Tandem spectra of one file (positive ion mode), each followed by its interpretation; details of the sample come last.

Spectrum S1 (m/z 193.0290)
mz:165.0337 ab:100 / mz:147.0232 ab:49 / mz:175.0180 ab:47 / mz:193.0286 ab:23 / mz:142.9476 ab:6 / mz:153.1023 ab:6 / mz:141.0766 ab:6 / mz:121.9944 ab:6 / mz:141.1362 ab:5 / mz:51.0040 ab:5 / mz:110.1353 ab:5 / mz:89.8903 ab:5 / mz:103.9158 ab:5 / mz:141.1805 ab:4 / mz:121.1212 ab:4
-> Losses from the precursor: H2O to 175.0180, CO to 165.0337, CH2O2 to 147.0232. It comes off at 4.8 min.

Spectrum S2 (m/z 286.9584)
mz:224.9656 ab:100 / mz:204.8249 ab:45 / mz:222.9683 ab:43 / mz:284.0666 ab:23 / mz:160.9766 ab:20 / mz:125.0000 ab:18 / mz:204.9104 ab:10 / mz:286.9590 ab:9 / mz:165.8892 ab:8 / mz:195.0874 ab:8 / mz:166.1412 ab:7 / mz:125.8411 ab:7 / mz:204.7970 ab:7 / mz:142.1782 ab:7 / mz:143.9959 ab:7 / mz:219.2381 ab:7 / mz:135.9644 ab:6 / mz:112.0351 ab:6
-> Reads as inorganic or metal-containing ion. Confidence 0.80. It comes off at 3.6 min.

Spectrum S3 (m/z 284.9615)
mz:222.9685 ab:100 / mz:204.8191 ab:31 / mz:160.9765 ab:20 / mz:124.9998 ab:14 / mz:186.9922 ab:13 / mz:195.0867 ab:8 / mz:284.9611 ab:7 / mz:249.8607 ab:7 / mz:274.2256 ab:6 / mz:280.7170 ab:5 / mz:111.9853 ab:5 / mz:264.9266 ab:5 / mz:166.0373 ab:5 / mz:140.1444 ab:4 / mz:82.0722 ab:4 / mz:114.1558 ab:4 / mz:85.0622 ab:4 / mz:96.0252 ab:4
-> [M+H]+ of C6H12Cl3O4P, probably Tris(2-chloroethyl) phosphate, O=P(OCCCl)(OCCCl)OCCCl. A better scan would help confirm this. Confidence 0.84. It comes off at 5.6 min.
Possible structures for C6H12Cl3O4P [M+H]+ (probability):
Tris(2-chloroethyl) phosphate, O=P(OCCCl)(OCCCl)OCCCl 0.84
other 0.16

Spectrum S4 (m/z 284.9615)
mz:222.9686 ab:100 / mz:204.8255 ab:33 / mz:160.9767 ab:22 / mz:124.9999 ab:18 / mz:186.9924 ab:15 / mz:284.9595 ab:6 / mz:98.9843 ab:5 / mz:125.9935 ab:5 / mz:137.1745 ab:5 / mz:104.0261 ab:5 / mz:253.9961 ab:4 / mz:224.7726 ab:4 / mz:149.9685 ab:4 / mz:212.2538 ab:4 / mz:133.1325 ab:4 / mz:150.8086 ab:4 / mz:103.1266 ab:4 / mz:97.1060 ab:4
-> [M+H]+ of C6H12Cl3O4P, probably Tris(2-chloroethyl) phosphate, O=P(OCCCl)(OCCCl)OCCCl. A better scan would help confirm this. Confidence 0.84. It comes off at 5.0 min.
Possible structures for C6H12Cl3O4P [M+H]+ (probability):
Tris(2-chloroethyl) phosphate, O=P(OCCCl)(OCCCl)OCCCl 0.84
other 0.16

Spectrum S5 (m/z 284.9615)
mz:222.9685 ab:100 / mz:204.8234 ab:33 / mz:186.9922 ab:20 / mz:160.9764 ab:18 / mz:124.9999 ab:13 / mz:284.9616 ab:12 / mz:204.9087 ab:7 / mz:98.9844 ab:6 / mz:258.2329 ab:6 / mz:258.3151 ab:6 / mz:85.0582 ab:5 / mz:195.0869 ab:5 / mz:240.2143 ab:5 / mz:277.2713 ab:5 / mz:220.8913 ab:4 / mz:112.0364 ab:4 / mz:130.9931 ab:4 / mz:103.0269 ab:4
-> [M+H]+ of C6H12Cl3O4P, probably Tris(2-chloroethyl) phosphate, O=P(OCCCl)(OCCCl)OCCCl. A better scan would help confirm this. Confidence 0.84. It comes off at 3.5 min.
Possible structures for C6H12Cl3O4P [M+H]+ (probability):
Tris(2-chloroethyl) phosphate, O=P(OCCCl)(OCCCl)OCCCl 0.84
other 0.16

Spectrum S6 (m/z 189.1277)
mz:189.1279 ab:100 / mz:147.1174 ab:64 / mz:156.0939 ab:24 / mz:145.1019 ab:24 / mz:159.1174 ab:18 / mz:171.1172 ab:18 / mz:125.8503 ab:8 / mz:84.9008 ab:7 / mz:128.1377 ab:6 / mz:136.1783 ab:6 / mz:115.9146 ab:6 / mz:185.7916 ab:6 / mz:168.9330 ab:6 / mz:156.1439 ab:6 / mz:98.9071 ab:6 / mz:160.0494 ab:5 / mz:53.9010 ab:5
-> Composition C13H17O+; not identified further. A better scan would help confirm this. Confidence 0.98. It comes off at 4.8 min.
Fragment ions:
145.1019: C11H13+ (loss of C2H4O)
147.1174: C11H15+ (loss of C2H2O)
156.0939: C12H12+•
159.1174: C12H15+ (loss of CH2O)
171.1172: C13H15+ (loss of H2O)
189.1279: C13H17O+ precursor

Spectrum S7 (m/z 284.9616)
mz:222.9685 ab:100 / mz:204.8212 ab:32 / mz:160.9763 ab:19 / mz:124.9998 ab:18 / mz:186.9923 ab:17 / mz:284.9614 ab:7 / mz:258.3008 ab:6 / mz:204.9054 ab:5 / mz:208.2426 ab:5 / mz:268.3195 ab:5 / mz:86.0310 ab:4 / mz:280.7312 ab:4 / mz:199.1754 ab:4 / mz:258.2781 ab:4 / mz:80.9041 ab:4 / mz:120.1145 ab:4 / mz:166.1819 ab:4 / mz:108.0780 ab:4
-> [M+H]+ of C6H12Cl3O4P, probably Tris(2-chloroethyl) phosphate, O=P(OCCCl)(OCCCl)OCCCl. A better scan would help confirm this. Confidence 0.84. It comes off at 3.3 min.
Possible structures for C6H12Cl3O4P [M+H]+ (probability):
Tris(2-chloroethyl) phosphate, O=P(OCCCl)(OCCCl)OCCCl 0.84
other 0.16

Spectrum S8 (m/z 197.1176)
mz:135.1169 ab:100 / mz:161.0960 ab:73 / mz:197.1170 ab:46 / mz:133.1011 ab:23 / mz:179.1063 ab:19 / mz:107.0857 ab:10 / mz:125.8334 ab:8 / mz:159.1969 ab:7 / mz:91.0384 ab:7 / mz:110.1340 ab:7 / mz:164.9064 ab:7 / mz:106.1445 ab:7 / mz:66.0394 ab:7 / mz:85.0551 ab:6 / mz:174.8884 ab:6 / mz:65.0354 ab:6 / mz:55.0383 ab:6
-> [M+H]+ of C11H16O3, probably Loliolide, CC1(C)CC(O)CC2(C)OC(=O)C=C12. Confidence 0.77. It comes off at 2.6 min.
Possible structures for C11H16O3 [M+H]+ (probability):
Loliolide, CC1(C)CC(O)CC2(C)OC(=O)C=C12 0.77
8-hydroxy-5,5-dimethyl-4-oxatricyclo[5.2.1.02,6]decan-3-one, CC1(C)OC(=O)C2C3CC(O)C(C3)C21 0.03
other 0.20
Fragment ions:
91.0384: C3H7O3+
107.0857: C8H11+ (loss of C3H6O3)
133.1011: C10H13+ (loss of CH2O2 + H2O)
135.1169: C10H15+ (loss of CH2O3)
161.0960: C11H13O+ (loss of 2 H2O)
179.1063: C11H15O2+ (loss of H2O)
197.1170: C11H17O3+ precursor

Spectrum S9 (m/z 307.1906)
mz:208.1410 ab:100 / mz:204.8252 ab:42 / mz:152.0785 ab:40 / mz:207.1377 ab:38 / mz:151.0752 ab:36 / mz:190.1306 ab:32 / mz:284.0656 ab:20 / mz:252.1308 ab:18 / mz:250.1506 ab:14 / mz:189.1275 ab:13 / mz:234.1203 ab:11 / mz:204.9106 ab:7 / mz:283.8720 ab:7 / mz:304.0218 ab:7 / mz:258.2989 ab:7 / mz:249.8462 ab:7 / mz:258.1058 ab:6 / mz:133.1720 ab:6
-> Composition C18H27O4+; not identified further. A better scan would help confirm this. Some main peaks are unassigned, so the spectrum may be mixed. It comes off at 4.6 min.

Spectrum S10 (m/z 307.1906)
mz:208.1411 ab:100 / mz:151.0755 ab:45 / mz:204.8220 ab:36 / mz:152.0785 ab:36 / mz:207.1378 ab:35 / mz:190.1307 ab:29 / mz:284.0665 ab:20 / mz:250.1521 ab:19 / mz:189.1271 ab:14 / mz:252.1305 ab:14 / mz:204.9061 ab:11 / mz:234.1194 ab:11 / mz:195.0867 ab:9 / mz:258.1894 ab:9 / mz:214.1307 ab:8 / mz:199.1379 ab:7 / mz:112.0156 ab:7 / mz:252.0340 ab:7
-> Composition C18H27O4+; not identified further. A better scan would help confirm this. Some main peaks are unassigned, so the spectrum may be mixed. It comes off at 4.5 min.

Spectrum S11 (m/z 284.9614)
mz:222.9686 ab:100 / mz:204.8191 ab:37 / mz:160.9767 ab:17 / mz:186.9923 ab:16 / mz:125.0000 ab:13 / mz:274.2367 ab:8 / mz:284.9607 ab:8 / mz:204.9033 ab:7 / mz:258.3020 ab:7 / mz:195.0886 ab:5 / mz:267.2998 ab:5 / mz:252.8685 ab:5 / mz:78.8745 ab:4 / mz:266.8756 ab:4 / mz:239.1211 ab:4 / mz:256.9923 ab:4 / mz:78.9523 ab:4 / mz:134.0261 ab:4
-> [M+H]+ of C6H12Cl3O4P, probably Tris(2-chloroethyl) phosphate, O=P(OCCCl)(OCCCl)OCCCl. A better scan would help confirm this. Confidence 0.87. It comes off at 5.3 min.
Possible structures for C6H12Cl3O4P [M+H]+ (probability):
Tris(2-chloroethyl) phosphate, O=P(OCCCl)(OCCCl)OCCCl 0.87
other 0.13

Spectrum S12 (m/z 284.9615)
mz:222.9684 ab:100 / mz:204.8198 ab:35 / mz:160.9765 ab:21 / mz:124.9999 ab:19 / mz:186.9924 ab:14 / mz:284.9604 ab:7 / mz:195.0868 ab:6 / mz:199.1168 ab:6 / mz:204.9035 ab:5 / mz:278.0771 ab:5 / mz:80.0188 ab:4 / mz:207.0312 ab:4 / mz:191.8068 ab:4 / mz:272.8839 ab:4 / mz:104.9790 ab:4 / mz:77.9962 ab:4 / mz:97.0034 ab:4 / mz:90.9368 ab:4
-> [M+H]+ of C6H12Cl3O4P, probably Tris(2-chloroethyl) phosphate, O=P(OCCCl)(OCCCl)OCCCl. A better scan would help confirm this. Confidence 0.85. It comes off at 5.2 min.
Possible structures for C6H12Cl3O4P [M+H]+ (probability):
Tris(2-chloroethyl) phosphate, O=P(OCCCl)(OCCCl)OCCCl 0.85
other 0.15

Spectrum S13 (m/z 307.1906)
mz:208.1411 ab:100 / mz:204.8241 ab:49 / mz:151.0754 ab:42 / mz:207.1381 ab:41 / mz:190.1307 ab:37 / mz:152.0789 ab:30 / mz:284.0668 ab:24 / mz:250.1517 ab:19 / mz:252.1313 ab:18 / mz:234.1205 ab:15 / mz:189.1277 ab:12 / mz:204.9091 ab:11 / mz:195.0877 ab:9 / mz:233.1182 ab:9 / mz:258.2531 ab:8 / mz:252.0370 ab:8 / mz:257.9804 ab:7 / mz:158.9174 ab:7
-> Composition C18H27O4+; not identified further. A better scan would help confirm this. Some main peaks are unassigned, so the spectrum may be mixed. It comes off at 4.5 min.

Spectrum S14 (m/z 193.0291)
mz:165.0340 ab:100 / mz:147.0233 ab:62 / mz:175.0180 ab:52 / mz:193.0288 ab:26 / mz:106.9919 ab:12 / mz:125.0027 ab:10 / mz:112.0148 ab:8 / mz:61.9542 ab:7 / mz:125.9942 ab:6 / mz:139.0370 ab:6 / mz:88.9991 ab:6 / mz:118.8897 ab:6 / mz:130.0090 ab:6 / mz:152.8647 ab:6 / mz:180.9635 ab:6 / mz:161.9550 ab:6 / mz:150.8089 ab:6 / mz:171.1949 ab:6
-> Losses from the precursor: H2O to 175.0180, CO to 165.0340, CH2O2 to 147.0233. It comes off at 4.9 min.

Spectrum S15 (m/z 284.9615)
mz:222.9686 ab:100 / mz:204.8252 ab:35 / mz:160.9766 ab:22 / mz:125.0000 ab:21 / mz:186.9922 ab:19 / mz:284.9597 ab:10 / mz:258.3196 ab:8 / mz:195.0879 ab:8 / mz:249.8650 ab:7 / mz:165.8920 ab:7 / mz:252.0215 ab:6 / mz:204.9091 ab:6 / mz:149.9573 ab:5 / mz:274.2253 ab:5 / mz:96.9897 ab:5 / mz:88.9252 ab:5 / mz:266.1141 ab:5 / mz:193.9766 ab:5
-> [M+H]+ of C6H12Cl3O4P, probably Tris(2-chloroethyl) phosphate, O=P(OCCCl)(OCCCl)OCCCl. A better scan would help confirm this. Confidence 0.84. It comes off at 5.4 min.
Possible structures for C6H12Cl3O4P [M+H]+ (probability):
Tris(2-chloroethyl) phosphate, O=P(OCCCl)(OCCCl)OCCCl 0.84
other 0.16

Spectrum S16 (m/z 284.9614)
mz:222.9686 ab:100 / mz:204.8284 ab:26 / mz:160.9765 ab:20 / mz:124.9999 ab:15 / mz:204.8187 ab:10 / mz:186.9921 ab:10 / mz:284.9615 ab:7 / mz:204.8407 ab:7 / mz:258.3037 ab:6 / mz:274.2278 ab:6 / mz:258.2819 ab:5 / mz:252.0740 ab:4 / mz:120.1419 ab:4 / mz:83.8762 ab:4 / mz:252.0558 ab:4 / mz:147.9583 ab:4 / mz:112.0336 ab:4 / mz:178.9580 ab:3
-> [M+H]+ of C6H12Cl3O4P, probably Tris(2-chloroethyl) phosphate, O=P(OCCCl)(OCCCl)OCCCl. A better scan would help confirm this. Confidence 0.87. It comes off at 3.6 min.
Possible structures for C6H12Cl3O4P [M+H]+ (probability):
Tris(2-chloroethyl) phosphate, O=P(OCCCl)(OCCCl)OCCCl 0.87
other 0.13

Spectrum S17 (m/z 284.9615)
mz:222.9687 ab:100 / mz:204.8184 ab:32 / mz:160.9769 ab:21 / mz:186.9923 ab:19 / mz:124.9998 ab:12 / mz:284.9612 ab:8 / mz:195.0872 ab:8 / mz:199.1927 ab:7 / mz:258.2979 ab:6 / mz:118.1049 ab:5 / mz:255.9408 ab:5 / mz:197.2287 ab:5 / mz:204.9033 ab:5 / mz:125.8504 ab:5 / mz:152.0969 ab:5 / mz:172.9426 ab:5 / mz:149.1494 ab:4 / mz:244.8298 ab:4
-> [M+H]+ of C6H12Cl3O4P; best candidate, uncertain: Tris(2-chloroethyl) phosphate, O=P(OCCCl)(OCCCl)OCCCl. Confidence 0.58. It comes off at 3.2 min.
Possible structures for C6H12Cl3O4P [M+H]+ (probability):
Tris(2-chloroethyl) phosphate, O=P(OCCCl)(OCCCl)OCCCl 0.58
other 0.42

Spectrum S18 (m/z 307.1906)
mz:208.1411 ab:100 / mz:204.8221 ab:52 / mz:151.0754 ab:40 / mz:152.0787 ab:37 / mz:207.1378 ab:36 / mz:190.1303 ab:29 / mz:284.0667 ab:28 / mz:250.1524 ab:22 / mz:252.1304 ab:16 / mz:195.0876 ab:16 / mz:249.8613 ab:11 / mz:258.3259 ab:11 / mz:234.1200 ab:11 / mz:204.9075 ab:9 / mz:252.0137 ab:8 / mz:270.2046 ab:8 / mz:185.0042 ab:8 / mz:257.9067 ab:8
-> Composition C18H27O4+; not identified further. A better scan would help confirm this. Some main peaks are unassigned, so the spectrum may be mixed. It comes off at 4.6 min.

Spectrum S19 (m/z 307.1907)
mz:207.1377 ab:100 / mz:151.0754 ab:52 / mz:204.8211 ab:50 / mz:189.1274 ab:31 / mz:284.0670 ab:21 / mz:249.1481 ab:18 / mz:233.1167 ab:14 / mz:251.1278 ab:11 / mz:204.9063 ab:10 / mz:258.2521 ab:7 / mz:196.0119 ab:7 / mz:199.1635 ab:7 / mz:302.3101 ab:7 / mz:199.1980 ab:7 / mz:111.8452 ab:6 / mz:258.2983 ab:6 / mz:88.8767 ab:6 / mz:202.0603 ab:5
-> Tentative composition C18H27O4+. Confidence 0.76. It comes off at 4.3 min.
Fragment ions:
151.0754: C9H11O2+
189.1274: C13H17O+
207.1377: C13H19O2+
233.1167: C14H17O3+ (loss of C4H10O)
249.1481: C15H21O3+ (loss of C3H6O)
251.1278: C14H19O4+ (loss of C4H8)

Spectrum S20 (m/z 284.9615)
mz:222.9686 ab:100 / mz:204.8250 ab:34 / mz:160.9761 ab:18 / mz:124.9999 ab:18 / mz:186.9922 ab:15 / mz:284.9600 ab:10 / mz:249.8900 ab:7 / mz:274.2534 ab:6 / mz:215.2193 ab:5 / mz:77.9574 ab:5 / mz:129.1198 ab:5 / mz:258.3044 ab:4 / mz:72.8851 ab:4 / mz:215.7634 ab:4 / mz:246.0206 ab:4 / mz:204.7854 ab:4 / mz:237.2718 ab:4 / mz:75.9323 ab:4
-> [M+H]+ of C6H12Cl3O4P, probably Tris(2-chloroethyl) phosphate, O=P(OCCCl)(OCCCl)OCCCl. A better scan would help confirm this. Confidence 0.85. It comes off at 5.4 min.
Possible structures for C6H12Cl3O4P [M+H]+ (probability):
Tris(2-chloroethyl) phosphate, O=P(OCCCl)(OCCCl)OCCCl 0.85
other 0.15

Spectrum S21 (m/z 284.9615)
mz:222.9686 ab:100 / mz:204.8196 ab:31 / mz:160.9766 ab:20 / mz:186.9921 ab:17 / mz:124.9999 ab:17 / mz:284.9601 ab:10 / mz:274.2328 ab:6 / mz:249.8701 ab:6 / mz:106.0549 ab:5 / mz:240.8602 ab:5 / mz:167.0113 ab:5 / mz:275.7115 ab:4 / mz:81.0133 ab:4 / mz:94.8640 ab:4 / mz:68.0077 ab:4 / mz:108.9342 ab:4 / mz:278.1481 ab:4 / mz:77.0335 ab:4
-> Likely Tris(2-chloroethyl) phosphate, O=P(OCCCl)(OCCCl)OCCCl or a close isomer (C6H12Cl3O4P, [M+H]+). Confidence 0.73. It comes off at 3.4 min.
Possible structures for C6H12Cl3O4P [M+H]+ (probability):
Tris(2-chloroethyl) phosphate, O=P(OCCCl)(OCCCl)OCCCl 0.45
other 0.55

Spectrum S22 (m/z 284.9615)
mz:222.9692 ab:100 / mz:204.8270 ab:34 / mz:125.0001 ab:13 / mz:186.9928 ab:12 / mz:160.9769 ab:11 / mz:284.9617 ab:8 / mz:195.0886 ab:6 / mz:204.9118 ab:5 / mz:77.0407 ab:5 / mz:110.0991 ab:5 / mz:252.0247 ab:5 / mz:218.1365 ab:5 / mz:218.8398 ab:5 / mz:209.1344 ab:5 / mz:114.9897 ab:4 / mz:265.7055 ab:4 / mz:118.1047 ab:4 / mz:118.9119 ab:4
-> Composition C6H13Cl3O4P+; not identified further. A better scan would help confirm this. It comes off at 5.1 min.

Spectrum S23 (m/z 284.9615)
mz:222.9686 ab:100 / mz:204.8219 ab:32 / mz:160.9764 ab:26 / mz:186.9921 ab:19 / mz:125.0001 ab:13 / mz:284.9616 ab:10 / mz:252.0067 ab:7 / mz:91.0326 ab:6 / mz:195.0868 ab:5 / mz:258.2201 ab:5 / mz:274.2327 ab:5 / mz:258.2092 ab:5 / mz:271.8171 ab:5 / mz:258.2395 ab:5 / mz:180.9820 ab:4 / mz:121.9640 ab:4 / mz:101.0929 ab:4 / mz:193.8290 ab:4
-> [M+H]+ of C6H12Cl3O4P; best candidate, uncertain: Tris(2-chloroethyl) phosphate, O=P(OCCCl)(OCCCl)OCCCl. Likely class: Organic phosphoric acids and derivatives. A better scan would help confirm this. Confidence 0.65. It comes off at 5.2 min.
Possible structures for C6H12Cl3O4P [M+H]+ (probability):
Tris(2-chloroethyl) phosphate, O=P(OCCCl)(OCCCl)OCCCl 0.65
2-[bis(2-chloroethoxy)phosphoryl]ethyl hypochlorite, O=P(CCOCl)(OCCCl)OCCCl 0.03
other 0.32

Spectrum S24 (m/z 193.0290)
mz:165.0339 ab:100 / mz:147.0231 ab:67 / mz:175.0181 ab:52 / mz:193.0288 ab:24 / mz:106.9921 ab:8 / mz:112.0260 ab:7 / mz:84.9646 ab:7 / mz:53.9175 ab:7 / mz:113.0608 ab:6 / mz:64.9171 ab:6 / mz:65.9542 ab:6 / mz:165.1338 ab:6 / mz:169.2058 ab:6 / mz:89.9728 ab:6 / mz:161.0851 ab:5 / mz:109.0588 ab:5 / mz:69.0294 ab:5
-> Losses from the precursor: H2O to 175.0181, CO to 165.0339, CH2O2 to 147.0231. It comes off at 4.7 min.

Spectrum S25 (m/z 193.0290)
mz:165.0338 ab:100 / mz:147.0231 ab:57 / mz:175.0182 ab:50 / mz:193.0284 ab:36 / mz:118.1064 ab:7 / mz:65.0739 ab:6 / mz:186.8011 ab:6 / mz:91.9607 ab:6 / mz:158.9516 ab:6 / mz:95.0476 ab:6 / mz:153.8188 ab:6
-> Losses from the precursor: H2O to 175.0182, CO to 165.0338, CH2O2 to 147.0231. It comes off at 4.8 min.

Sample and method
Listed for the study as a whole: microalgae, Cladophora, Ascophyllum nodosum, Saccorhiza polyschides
Mass spectrometer: LTQ Orbitrap
Material: microalgal culture extract
Extract: ethyl acetate
Strain: CCAP 941-6
Dataset: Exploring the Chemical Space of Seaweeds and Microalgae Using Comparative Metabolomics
Tags: microalgae, seaweed, comparative metabolomics, chemical diversity
